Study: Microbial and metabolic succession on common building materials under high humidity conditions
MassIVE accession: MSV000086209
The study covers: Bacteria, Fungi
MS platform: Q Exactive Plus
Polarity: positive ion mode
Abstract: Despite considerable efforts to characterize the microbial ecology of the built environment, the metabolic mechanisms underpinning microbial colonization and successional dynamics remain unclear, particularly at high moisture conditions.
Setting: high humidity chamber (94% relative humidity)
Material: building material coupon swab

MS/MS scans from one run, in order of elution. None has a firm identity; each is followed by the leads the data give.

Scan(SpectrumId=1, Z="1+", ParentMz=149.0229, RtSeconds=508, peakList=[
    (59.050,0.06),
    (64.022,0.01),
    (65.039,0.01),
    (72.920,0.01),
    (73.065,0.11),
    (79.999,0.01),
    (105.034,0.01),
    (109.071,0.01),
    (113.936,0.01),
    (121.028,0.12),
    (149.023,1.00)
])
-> The ion is C8H5O3+.

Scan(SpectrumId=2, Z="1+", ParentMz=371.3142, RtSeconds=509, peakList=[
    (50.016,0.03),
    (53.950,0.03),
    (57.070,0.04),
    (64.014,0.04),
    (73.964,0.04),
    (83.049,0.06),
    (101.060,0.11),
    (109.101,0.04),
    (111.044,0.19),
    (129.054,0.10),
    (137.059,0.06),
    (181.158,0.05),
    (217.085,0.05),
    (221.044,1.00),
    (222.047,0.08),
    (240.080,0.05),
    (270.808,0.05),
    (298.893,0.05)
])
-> C22H43O4+; most likely C22H42O4 as [M+H]+. No structure assigned. Much of the strong signal is not assigned to this ion.

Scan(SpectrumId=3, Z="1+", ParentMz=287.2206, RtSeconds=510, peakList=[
    (63.000,0.09),
    (64.997,0.06),
    (69.070,0.92,"C5H9+"),
    (95.049,0.09,"C6H7O+"),
    (98.984,0.26),
    (107.049,0.28,"C7H7O+"),
    (107.085,0.06,"C8H11+"),
    (111.117,0.87,"C8H15+"),
    (112.120,0.07),
    (119.085,1.00,"C9H11+"),
    (121.101,0.07,"C9H13+"),
    (124.999,0.09),
    (135.080,0.33,"C9H11O+"),
    (148.818,0.07),
    (154.945,0.07),
    (160.976,0.10),
    (162.973,0.11),
    (233.962,0.06)
])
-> Likely 2,2,4-Trimethyl-1,3-pentadienol diisobutyrate, CC(C)C(=O)OCC(C)(C)C(OC(=O)C(C)C)C(C)C (C16H30O4, [M+H]+). (p = 0.79).
Candidates for C16H30O4 [M+H]+, with the chance of each: 2,2,4-Trimethyl-1,3-pentadienol diisobutyrate, CC(C)C(=O)OCC(C)(C)C(OC(=O)C(C)C)C(C)C (79%) | none of these (21%)
